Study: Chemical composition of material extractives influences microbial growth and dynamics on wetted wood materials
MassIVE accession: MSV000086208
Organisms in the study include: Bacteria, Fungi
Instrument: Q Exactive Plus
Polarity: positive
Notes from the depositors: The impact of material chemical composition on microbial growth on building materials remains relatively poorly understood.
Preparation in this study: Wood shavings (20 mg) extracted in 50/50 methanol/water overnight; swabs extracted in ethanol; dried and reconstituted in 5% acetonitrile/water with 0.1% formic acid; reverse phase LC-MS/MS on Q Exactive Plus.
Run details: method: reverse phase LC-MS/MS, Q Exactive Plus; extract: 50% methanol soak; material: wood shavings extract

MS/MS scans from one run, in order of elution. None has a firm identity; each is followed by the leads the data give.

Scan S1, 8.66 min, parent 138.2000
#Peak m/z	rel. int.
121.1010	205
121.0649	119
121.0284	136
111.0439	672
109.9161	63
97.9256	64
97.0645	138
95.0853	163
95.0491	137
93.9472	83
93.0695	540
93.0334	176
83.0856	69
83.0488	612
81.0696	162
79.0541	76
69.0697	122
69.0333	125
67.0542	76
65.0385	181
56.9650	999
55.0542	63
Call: Formula: undetermined. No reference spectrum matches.

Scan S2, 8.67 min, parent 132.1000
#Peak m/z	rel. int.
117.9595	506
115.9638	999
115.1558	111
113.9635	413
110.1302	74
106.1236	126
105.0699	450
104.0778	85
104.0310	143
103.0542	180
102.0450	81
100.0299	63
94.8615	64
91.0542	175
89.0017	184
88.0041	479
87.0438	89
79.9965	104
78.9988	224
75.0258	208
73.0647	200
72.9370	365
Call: By mass alone: 87.0438 C4H7O2+, 73.0647 C4H9O+. Formula: undetermined. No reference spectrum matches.

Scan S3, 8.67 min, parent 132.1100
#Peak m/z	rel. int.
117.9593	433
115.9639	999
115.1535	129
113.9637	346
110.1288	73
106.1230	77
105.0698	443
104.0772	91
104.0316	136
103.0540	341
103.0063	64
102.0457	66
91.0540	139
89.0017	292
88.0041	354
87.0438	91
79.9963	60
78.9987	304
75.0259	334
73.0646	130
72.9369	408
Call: Formula: undetermined. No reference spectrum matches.

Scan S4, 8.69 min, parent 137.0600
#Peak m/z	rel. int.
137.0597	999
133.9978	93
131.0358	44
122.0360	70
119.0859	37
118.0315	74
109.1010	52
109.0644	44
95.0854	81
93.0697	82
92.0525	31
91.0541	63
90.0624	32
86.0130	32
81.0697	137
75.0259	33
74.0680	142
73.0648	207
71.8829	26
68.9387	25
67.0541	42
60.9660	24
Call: The ion is C8H9O2+.

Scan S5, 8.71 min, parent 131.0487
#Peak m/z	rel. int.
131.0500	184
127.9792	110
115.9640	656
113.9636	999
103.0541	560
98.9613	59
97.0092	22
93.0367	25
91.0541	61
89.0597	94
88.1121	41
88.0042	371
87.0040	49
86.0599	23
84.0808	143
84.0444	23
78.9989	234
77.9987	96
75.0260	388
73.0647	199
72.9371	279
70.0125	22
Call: Losses from the precursor: CO to 103.0541. By mass alone: 103.0541 C8H7+, 91.0541 C7H7+, 84.0808 C5H10N+. Formula: undetermined. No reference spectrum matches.

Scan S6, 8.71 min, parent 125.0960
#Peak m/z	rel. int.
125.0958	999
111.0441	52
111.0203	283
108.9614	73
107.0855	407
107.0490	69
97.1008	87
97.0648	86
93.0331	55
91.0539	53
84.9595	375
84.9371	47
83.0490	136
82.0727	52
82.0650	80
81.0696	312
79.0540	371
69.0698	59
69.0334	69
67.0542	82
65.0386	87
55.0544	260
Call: Likely formula C8H12O ([M+H]+, ion C8H13O+).
Chance of each structure for C8H12O [M+H]+: 2,3-Dimethyl-2-cyclohexen-1-one, CC1=C(C)C(=O)CCC1 (0.07); 4,5,5-trimethylcyclopent-2-en-1-one, CC1C=CC(=O)C1(C)C (0.07); something else (0.86)
Peak formulas, by exact mass: 55.0544: C4H7+; 65.0386: C5H5+; 67.0542: C5H7+; 69.0334: C4H5O+; 69.0698: C5H9+; 79.0540: C6H7+; 81.0696: C6H9+; 83.0490: C5H7O+; 91.0539: C7H7+; 97.0648: C6H9O+; 97.1008: C7H13+; 107.0855: C8H11+; 125.0958: precursor

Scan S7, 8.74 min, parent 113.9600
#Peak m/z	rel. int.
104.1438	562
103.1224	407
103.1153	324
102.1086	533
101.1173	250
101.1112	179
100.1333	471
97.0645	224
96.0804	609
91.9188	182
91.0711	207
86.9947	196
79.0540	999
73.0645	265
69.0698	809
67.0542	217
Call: Formula: undetermined. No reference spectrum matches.

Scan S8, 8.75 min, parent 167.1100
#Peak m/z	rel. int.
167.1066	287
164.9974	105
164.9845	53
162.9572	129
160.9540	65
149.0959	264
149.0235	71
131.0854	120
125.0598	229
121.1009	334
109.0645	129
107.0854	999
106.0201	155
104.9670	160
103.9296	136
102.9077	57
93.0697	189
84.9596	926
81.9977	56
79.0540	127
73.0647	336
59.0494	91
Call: Formula: undetermined. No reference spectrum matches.

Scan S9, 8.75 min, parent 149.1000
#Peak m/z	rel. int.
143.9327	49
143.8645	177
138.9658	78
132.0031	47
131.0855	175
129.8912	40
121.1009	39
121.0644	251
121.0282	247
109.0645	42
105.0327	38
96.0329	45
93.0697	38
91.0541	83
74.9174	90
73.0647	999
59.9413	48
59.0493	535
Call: By mass alone: 73.0647 C4H9O+, 59.0493 C3H7O+. Formula: undetermined. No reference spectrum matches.

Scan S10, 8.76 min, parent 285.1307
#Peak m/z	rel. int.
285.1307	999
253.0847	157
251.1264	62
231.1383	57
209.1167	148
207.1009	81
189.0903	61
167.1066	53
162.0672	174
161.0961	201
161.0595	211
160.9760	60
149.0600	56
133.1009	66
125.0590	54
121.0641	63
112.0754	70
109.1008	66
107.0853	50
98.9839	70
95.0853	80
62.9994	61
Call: Likely the lipid MG 9:1;O2 (C12H22O6, [M+Na]+). Another ion of the same compound would help confirm this.
Peak formulas, by exact mass: 95.0853: C7H11+; 107.0853: C8H11+; 109.1008: C8H13+; 121.0641: C8H9O+; 125.0590: C7H9O2+; 133.1009: C10H13+; 149.0600: C9H9O2+; 161.0595: C10H9O2+; 161.0961: C11H13O+; 162.0672: C10H10O2+•; 167.1066: C10H15O2+; 189.0903: C12H13O2+; 207.1009: C12H15O3+; 209.1167: C12H17O3+; 285.1307: precursor

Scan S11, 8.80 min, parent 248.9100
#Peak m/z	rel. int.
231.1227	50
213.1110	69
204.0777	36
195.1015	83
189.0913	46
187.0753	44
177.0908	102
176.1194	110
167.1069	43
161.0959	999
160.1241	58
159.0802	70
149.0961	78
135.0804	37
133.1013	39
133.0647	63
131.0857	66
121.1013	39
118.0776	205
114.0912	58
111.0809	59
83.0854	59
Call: Formula: undetermined. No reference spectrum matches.

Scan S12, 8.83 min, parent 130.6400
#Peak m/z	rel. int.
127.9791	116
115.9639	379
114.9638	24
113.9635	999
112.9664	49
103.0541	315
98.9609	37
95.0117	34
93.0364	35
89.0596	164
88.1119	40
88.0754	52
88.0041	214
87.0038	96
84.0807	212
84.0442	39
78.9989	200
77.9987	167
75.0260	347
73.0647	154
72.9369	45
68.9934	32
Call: Formula: undetermined. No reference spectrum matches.

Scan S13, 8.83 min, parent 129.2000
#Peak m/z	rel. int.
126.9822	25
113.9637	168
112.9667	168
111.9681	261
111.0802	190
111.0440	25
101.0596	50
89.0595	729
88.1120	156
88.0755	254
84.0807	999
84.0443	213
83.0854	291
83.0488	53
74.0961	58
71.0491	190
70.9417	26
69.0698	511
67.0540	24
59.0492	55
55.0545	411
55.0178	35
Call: Formula: undetermined. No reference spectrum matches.

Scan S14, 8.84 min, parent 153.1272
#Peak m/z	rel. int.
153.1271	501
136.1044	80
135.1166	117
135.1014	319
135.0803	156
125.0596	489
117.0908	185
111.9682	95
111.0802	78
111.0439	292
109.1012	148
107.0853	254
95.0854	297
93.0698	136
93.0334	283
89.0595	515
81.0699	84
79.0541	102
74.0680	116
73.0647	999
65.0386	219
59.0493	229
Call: Likely formula C10H16O ([M+H]+, ion C10H17O+).
Chance of each structure for C10H16O [M+H]+: 1(7),8-p-Menthadien-2-ol, C=C1CCC(C(=C)C)CC1O (0.06); Myrtenol, CC1(C)C2CC=C(CO)C1C2 (0.06); Verbenol, CC1=CC(O)C2CC1C2(C)C (0.06); Pinocarveol, C=C1C(O)CC2CC1C2(C)C (0.06); something else (0.76)
Peak formulas, by exact mass: 59.0493: C3H7O+; 65.0386: C5H5+; 73.0647: C4H9O+; 79.0541: C6H7+; 81.0699: C6H9+; 93.0698: C7H9+; 95.0854: C7H11+; 107.0853: C8H11+; 109.1012: C8H13+; 111.0802: C7H11O+; 135.1166: C10H15+; 153.1271: precursor

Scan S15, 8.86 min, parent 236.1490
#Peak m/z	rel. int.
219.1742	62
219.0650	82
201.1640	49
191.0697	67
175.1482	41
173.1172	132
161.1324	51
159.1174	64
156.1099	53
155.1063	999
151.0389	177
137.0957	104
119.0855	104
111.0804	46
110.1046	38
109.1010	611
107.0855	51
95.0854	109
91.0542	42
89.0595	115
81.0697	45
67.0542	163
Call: Best ion formula, uncertain: C10H22NO5+.
Chance of each structure for C10H18O5 [M+NH4]+: 2-Hydroxydecanedioic acid, O=C(O)CCCCCCCC(O)C(=O)O (0.20); something else (0.80)
Peak formulas, by exact mass: 67.0542: C5H7+; 81.0697: C6H9+; 89.0595: C4H9O2+; 91.0542: C7H7+; 95.0854: C7H11+; 107.0855: C8H11+; 109.1010: C8H13+; 111.0804: C7H11O+; 119.0855: C9H11+; 137.0957: C9H13O+; 155.1063: C9H15O2+; 173.1172: C9H17O3+

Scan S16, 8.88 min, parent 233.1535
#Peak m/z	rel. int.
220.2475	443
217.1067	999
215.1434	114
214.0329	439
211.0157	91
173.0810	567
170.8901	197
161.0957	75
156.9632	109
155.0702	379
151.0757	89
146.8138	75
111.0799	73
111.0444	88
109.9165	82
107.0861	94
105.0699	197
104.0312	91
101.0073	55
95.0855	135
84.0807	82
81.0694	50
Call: Best ion formula, uncertain: C15H21O2+. Some main peaks are unassigned, so the spectrum may be mixed.

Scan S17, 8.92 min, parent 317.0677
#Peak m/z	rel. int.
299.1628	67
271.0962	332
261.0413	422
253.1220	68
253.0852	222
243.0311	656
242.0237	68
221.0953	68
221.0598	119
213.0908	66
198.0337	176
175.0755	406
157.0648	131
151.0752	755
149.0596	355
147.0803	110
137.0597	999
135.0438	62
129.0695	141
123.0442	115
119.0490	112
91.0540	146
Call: By mass alone: 129.0695 C10H9+, 123.0442 C7H7O2+, 91.0540 C7H7+. Formula candidates: C16H14ClN2O3+ (89% of fragment height). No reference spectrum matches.

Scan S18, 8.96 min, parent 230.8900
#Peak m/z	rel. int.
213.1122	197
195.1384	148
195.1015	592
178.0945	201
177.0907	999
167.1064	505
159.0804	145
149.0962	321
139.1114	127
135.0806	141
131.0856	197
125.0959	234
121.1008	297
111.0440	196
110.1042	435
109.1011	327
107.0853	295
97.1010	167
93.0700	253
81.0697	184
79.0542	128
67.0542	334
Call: Formula: undetermined. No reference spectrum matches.

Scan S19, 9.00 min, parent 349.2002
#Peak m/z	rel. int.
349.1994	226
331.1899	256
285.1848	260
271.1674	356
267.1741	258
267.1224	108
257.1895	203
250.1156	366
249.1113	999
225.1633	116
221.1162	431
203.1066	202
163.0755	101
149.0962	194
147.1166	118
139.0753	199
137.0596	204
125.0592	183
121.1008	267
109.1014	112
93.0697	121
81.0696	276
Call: Likely formula C20H28O5 ([M+H]+, ion C20H29O5+).
Peak formulas, by exact mass: 81.0696: C6H9+; 93.0697: C7H9+; 109.1014: C8H13+; 121.1008: C9H13+; 125.0592: C7H9O2+; 137.0596: C8H9O2+; 139.0753: C8H11O2+; 147.1166: C11H15+; 149.0962: C10H13O+; 163.0755: C10H11O2+; 203.1066: C13H15O2+; 221.1162: C13H17O3+; 225.1633: C17H21+; 249.1113: C14H17O4+; 257.1895: C18H25O+; 267.1224: C14H19O5+; 267.1741: C19H23O+; 285.1848: C19H25O2+; 331.1899: C20H27O4+; 349.1994: precursor

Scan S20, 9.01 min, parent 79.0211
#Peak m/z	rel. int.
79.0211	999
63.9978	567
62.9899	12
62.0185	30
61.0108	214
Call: Likely Dimethyl sulfoxide, C[S+](C)[O-] or a close isomer (C2H6OS, [M+H]+).
Chance of each structure for C2H6OS [M+H]+: Dimethyl sulfoxide, C[S+](C)[O-] (0.45); something else (0.55)
Peak formulas, by exact mass: 61.0108: C2H5S+; 79.0211: precursor

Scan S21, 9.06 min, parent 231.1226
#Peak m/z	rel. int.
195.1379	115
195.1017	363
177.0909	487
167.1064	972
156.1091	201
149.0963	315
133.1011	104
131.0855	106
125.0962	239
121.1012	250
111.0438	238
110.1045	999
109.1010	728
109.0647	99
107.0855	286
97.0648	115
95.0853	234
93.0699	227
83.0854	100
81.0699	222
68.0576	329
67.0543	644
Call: Best ion formula, uncertain: C11H19O5+.
Peak formulas, by exact mass: 67.0543: C5H7+; 81.0699: C6H9+; 83.0854: C6H11+; 93.0699: C7H9+; 95.0853: C7H11+; 97.0648: C6H9O+; 107.0855: C8H11+; 109.0647: C7H9O+; 109.1010: C8H13+; 111.0438: C6H7O2+; 121.1012: C9H13+; 125.0962: C8H13O+; 131.0855: C10H11+; 133.1011: C10H13+; 149.0963: C10H13O+; 167.1064: C10H15O2+; 177.0909: C11H13O2+; 195.1017: C11H15O3+

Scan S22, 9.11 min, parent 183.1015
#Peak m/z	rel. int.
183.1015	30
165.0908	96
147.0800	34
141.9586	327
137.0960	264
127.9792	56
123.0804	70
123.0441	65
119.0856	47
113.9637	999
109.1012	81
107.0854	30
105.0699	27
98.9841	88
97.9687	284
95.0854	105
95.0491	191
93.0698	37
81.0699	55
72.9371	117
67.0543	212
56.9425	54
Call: Best ion formula, uncertain: C10H15O3+. Some main peaks are unassigned, so the spectrum may be mixed.
